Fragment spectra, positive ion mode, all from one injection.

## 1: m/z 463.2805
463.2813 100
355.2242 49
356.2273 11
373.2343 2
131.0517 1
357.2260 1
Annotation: Ion C28H40NaO4+, likely [M+Na]+ of C28H40O4; structure open. (p = 0.76). tR 466 s.
Peak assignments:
355.2242 C21H32NaO3+
373.2343 C21H34NaO4+
463.2813 precursor
Chance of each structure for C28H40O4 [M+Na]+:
Jiangxienone, CC(C)C(C)C=CC(C)C1CCC2C(=CC(=O)OC3(C)CCC=CC3=O)C(=O)CCC21C (0.48)
not listed (0.52)

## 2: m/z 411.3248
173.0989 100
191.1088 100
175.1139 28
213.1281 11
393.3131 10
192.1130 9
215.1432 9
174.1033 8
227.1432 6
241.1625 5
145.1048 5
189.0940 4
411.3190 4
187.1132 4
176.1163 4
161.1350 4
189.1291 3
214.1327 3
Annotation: The ion is C28H43O2+. This scan alone may not settle the call. (p = 0.97). tR 467 s.
Peak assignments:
175.1139 C12H15O+
191.1088 C12H15O2+
213.1281 C15H17O+
215.1432 C15H19O+
227.1432 C16H19O+
Chance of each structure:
Ergosterol peroxide, CC(C)C(C)C=CC(C)C1CCC2C1(C)CCC1C23C=CC2(CC(O)CCC12C)OO3 as [M+H-H2O]+ (0.30)
(6alpha,22E)-6-Hydroxy-4,7,22-ergostatrien-3-one, CC(C)C(C)C=CC(C)C1CCC2C3=CC(O)C4=CC(=O)CCC4(C)C3CCC21C as [M+H]+ (0.13)
cyathisterone, CC(C)C(C)C=CC(C)C1CCC2C3=CC(=O)C4CC(=O)CCC4(C)C3CCC21C as [M+H]+ (0.09)
not listed (0.48)

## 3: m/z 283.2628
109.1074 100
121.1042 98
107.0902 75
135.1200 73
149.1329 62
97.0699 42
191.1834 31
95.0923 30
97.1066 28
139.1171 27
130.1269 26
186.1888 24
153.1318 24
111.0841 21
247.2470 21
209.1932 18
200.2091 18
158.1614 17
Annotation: The ion is C18H35O2+. Some main peaks are unassigned, so the spectrum may be mixed. tR 470 s.

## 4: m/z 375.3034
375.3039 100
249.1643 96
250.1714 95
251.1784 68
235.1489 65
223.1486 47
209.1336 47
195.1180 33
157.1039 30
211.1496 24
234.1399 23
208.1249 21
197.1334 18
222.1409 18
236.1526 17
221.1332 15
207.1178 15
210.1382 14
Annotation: Best ion formula, uncertain: C28H39+. This ion alone may not settle the call. (p = 0.82). tR 477 s.
Peak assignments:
195.1180 C15H15+
197.1334 C15H17+
207.1178 C16H15+
208.1249 C16H16+•
209.1336 C16H17+
211.1496 C16H19+
221.1332 C17H17+
222.1409 C17H18+•
223.1486 C17H19+
234.1399 C18H18+•
235.1489 C18H19+
249.1643 C19H21+
250.1714 C19H22+•
375.3039 precursor

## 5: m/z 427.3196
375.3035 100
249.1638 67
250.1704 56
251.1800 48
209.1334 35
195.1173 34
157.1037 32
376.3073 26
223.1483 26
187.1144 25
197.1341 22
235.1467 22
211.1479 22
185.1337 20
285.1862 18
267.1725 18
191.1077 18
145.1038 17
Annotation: The ion is C28H43O3+. This scan alone may not settle the call. tR 478 s.

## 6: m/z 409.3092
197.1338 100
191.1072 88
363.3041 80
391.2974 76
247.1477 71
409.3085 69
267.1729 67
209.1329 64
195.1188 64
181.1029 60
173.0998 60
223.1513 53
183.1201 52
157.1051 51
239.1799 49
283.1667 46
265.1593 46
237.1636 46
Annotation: No confident formula. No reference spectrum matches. tR 478 s.

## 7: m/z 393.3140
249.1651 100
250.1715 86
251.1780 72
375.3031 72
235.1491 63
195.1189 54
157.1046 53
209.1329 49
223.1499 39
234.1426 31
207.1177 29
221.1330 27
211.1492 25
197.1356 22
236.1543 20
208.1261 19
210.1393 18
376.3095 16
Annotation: Best ion formula, uncertain: C28H41O+. (p = 0.86). tR 479 s.
Peak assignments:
195.1189 C15H15+
207.1177 C16H15+
208.1261 C16H16+•
209.1329 C16H17+
211.1492 C16H19+
221.1330 C17H17+
223.1499 C17H19+
234.1426 C18H18+•
235.1491 C18H19+
249.1651 C19H21+
250.1715 C19H22+•

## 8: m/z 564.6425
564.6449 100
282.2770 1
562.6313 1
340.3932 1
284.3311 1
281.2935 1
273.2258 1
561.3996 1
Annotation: Best ion formula, uncertain: C39H82N+. tR 484 s.

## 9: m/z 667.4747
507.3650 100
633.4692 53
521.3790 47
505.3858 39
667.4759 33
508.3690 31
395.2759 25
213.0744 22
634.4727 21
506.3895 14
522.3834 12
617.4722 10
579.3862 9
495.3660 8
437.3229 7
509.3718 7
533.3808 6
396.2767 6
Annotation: Ion C36H68NaO9+, likely [M+Na]+ of C36H68O9; structure open. (p = 0.75). tR 490 s.
Peak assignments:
213.0744 C8H14NaO5+
395.2759 C21H40NaO5+
437.3229 C24H46NaO5+
495.3660 C27H52NaO6+
505.3858 C29H54NaO5+
507.3650 C28H52NaO6+
533.3808 C30H54NaO6+
579.3862 C31H56NaO8+
667.4759 precursor

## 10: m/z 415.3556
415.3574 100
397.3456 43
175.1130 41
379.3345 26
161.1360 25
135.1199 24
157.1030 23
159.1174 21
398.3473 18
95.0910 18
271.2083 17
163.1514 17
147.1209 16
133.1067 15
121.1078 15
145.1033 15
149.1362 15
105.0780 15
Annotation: The ion is C28H47O2+. tR 503 s.

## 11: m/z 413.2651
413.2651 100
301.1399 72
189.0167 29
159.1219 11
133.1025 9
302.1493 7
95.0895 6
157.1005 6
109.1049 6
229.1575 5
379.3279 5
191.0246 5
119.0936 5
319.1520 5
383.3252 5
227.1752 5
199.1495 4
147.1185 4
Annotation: The ion is C24H38NaO4+. tR 505 s.

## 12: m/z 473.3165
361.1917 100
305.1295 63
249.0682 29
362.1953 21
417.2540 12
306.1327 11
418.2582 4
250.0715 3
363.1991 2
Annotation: Ranked ion formulas (unconfirmed): C31H41N2O2+ 0.15. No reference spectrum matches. tR 507 s.

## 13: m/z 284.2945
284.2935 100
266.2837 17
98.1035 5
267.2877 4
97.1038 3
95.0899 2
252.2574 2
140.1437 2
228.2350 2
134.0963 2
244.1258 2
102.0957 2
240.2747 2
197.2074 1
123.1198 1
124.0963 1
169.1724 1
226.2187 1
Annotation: Precursor loses C4H8 to 228.2350. Ranked ion formulas (unconfirmed): C18H38NO+ 0.88. Top candidate: [M+H]+ of C18H37NO. Under C18H38NO+: peaks explained: 266.2837 C18H36N+, 228.2350 C14H30NO+, 226.2187 C14H28NO+, 140.1437 C9H18N+. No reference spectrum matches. tR 507 s.

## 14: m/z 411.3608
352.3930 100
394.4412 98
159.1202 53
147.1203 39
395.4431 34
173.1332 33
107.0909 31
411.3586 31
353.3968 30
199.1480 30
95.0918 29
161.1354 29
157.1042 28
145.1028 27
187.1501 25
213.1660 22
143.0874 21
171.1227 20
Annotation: The ion is C29H47O+. This scan alone may not settle the call. Some main peaks are unassigned, so the spectrum may be mixed. tR 514 s.

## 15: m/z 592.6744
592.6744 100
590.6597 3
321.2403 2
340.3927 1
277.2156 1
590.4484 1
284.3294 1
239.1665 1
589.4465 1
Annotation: Best ion formula, uncertain: C41H86N+. tR 531 s.

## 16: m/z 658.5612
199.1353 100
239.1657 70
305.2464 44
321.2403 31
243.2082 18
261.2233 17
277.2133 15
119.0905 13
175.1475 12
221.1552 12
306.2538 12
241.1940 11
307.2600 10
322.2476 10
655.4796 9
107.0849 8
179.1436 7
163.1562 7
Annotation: Small ions: 163.1562 C6H19N4O+. No confident formula. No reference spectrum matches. tR 531 s.

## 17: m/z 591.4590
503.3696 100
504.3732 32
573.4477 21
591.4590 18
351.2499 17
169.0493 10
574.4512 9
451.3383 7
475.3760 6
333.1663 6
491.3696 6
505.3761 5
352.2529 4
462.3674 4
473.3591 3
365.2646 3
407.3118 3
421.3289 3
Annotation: No confident formula. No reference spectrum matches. tR 533 s.

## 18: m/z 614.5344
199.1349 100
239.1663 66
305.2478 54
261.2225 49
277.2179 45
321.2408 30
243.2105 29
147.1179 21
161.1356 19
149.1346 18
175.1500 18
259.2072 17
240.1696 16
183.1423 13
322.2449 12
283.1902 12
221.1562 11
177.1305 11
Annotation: Small ions: 147.1179 C11H15+. No confident formula. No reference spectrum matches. tR 535 s.

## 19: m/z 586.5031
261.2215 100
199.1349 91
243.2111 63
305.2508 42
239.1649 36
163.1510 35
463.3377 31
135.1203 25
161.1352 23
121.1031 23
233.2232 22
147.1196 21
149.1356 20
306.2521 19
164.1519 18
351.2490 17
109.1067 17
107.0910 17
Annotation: Small ions: 121.1031 C9H13+. No confident formula. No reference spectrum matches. tR 537 s.

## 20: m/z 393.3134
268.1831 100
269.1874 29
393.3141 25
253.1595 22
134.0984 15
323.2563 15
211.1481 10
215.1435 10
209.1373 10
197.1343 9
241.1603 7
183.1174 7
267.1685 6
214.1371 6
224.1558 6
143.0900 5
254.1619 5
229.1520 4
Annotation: Best ion formula, uncertain: C28H41O+. This scan alone may not settle the call. (p = 0.84). tR 541 s.
Peak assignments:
183.1174 C14H15+
197.1343 C15H17+
211.1481 C16H19+
215.1435 C15H19O+
241.1603 C17H21O+
253.1595 C18H21O+
268.1831 C19H24O+•
393.3141 precursor
Chance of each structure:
Ergosta-4,6,8(14),22-tetraen-3-one, CC(C)C(C)C=CC(C)C1CCC2=C3C=CC4=CC(=O)CCC4(C)C3CCC21C as [M+H]+ (0.18)
Ergosterol peroxide, CC(C)C(C)C=CC(C)C1CCC2C1(C)CCC1C23C=CC2(CC(O)CCC12C)OO3 as [M+H-2H2O]+ (0.15)
not listed (0.67)

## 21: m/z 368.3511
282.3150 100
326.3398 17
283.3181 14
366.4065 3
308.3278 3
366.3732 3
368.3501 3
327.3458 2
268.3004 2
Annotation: The ion is C23H46NO2+. This scan alone may not settle the call. (p = 0.91). tR 544 s.
Peak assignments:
282.3150 C19H40N+
368.3501 precursor

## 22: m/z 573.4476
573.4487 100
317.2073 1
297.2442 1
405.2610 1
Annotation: Best ion formula, uncertain: C34H62NaO5+. (p = 0.59). tR 545 s.
Peak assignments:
297.2442 C18H33O3+
405.2610 C22H38NaO5+
573.4487 precursor

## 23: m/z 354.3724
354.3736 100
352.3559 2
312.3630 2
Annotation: The ion is C23H48NO+. This scan alone may not settle the call. tR 559 s.

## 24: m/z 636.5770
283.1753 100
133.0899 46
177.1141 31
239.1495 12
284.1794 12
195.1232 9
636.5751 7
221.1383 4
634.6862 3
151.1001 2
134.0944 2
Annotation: Best ion formula, uncertain: C36H78NO7+. (p = 0.58). tR 568 s.
Peak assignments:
195.1232 C8H19O5+
239.1495 C10H23O6+
283.1753 C12H27O7+
636.5751 precursor

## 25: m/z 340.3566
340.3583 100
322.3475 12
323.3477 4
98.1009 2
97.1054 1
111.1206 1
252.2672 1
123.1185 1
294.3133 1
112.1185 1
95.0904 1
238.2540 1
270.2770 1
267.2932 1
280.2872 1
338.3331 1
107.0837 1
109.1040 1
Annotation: Ion C22H46NO+, likely [M+H]+ of C22H45NO; structure open. (p = 0.88). tR 569 s.
Peak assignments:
123.1185 C9H15+
238.2540 C16H32N+
322.3475 C22H44N+
340.3583 precursor
Chance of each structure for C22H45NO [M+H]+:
2-[[(Z)-icos-11-enyl]amino]ethanol, CCCCCCCCC=CCCCCCCCCCCNCCO (0.28)
3-(nonadec-1-enylamino)propan-1-ol, CCCCCCCCCCCCCCCCCC=CNCCCO (0.06)
CCCCCCCCCCCCCCCCC1CCC(O)C(C)N1 (in silico) (0.03)
not listed (0.63)

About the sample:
Source: Trachymyrmex septentrionalis
MS platform: impact
Treatment: Trichoderma sp. JKS1921
Extract: dichloromethane-methanol 2:1
Dataset: Trachymyrmex septentrionalis fungus garden colonized with Trichoderma sp JKS1879 JKS1921 and JKS1884
